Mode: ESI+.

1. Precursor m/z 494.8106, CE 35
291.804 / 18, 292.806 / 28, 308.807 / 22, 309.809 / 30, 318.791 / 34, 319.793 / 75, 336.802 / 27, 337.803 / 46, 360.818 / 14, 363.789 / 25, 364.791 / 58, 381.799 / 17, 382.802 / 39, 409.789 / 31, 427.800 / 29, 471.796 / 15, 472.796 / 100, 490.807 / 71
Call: Reads as inorganic or metal-containing ion. RT 434 s.

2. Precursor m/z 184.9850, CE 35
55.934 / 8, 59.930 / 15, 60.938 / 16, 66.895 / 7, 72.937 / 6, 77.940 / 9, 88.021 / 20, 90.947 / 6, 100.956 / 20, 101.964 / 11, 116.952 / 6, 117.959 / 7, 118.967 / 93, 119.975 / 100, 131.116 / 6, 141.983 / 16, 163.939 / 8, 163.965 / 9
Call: Reads as inorganic or metal-containing ion. RT 434 s.

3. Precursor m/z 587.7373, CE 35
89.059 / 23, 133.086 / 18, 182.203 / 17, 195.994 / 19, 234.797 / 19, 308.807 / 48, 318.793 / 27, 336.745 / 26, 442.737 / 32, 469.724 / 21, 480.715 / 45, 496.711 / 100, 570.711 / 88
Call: Reads as inorganic or metal-containing ion. RT 434 s.

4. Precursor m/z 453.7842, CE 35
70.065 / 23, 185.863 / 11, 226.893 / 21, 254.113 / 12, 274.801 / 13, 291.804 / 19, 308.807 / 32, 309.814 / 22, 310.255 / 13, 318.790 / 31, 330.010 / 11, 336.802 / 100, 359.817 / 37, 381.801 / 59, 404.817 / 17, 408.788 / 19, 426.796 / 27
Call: Reads as inorganic or metal-containing ion. RT 434 s.

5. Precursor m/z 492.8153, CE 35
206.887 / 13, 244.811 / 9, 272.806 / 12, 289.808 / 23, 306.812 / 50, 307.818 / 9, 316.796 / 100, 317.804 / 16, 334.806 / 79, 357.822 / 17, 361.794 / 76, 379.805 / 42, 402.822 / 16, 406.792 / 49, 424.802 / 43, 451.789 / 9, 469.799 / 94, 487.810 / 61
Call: Reads as inorganic or metal-containing ion. RT 435 s.

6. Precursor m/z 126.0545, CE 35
53.038 / 6 (C4H5+ (C2H3NO2 lost)), 54.034 / 4 (C3H4N+ (C3H4O2 lost)), 55.054 / 3 (C4H7+ (C2HNO2 lost)), 56.049 / 3 (C3H6N+ (C3H2O2 lost)), 56.964 / 2, 71.012 / 5 (C3H3O2+ (C3H5N lost)), 80.049 / 4 (C5H6N+ (CH2O2 lost)), 81.033 / 6 (C5H5O+ (CH3NO lost)), 84.959 / 8, 98.060 / 3 (C5H8NO+ (CO lost)), 108.044 / 4 (C6H6NO+ (H2O lost)), 114.899 / 2, 120.980 / 2, 126.054 / 100 (C6H8NO2+ (precursor))
Call: Likely formula C6H7NO2 ([M+H]+, ion C6H8NO2+). RT 435 s.
Structure candidates for C6H7NO2 [M+H]+, most likely first: 2-methyl-4H-1,4-oxazepin-5-one, CC1=CNC(=O)C=CO1, p=0.05; 5-hydroxy-2-methyl-3H-pyridin-4-one, CC1=NC=C(O)C(=O)C1, p=0.04; 5-hydroxy-6-methyl-3H-pyridin-4-one, CC1=C(O)C(=O)CC=N1, p=0.03; something else, p=0.88

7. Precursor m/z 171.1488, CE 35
58.028 / 56 (C2H4NO+ (C7H15N lost)), 89.101 / 5, 99.091 / 5 (C5H11N2+ (C4H8O lost)), 100.075 / 7 (C5H10NO+ (C4H9N lost)), 108.918 / 5, 113.107 / 22 (C6H13N2+ (C3H6O lost)), 114.091 / 100 (C6H12NO+ (C3H7N lost)), 156.112 / 10, 162.085 / 6
Call: Likely formula C9H18N2O ([M+H]+, ion C9H19N2O+). RT 435 s.

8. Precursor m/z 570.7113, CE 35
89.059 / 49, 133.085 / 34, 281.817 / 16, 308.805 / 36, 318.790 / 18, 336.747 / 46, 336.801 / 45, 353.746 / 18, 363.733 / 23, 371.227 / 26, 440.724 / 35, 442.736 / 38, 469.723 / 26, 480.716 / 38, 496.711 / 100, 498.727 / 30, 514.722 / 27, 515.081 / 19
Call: Reads as inorganic or metal-containing ion. RT 435 s.

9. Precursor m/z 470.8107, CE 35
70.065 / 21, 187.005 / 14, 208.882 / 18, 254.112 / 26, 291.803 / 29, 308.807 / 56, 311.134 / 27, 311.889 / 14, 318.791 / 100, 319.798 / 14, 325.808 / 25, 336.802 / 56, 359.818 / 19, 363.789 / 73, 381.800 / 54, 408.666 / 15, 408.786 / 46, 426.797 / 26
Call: Reads as inorganic or metal-containing ion. RT 435 s.

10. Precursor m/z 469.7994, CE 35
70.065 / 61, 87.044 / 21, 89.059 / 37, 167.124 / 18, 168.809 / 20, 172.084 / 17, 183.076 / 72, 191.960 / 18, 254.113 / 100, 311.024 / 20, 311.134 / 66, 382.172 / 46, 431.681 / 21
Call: Reads as inorganic or metal-containing ion. This scan alone may not settle the call. RT 435 s.

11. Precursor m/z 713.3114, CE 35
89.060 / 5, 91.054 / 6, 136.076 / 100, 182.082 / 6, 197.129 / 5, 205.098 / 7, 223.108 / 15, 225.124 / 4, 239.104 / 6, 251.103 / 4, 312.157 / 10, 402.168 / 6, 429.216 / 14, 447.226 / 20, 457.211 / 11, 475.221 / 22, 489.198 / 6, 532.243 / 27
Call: No confident match or formula. RT 436 s.

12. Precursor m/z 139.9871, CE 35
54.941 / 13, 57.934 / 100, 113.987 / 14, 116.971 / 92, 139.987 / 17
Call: Reads as inorganic or metal-containing ion. This scan alone may not settle the call. RT 436 s.

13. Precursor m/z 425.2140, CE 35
70.065 / 100 (C4H8N+), 79.011 / 24, 99.940 / 23, 115.086 / 91 (C5H11N2O+), 172.106 / 30 (C7H14N3O2+), 183.075 / 91 (C8H11N2O3+), 254.113 / 100 (C11H16N3O4+ (C7H13N3O2 lost)), 311.134 / 53 (C13H19N4O5+ (C5H10N2O lost))
Call: Likely formula C18H28N6O6 ([M+H]+, ion C18H29N6O6+). RT 436 s.

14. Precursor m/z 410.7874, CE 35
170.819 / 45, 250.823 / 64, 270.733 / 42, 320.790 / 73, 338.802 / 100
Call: Reads as inorganic or metal-containing ion. RT 437 s.

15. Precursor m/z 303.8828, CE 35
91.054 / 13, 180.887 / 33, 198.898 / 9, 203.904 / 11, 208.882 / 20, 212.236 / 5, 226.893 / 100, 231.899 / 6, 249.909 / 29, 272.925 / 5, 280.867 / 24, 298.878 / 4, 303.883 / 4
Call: Reads as inorganic or metal-containing ion. RT 437 s.

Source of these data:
Source: Homo sapiens
Mass spectrometer: Obitrap ID-X Tribrid
Clinical group: deceased body donor
Time: 2-10 days (fresh, pre-placement)
Decomposition stage: Fresh
Material: tibial bone
Method: HILIC, positive ESI, metabolomics
Data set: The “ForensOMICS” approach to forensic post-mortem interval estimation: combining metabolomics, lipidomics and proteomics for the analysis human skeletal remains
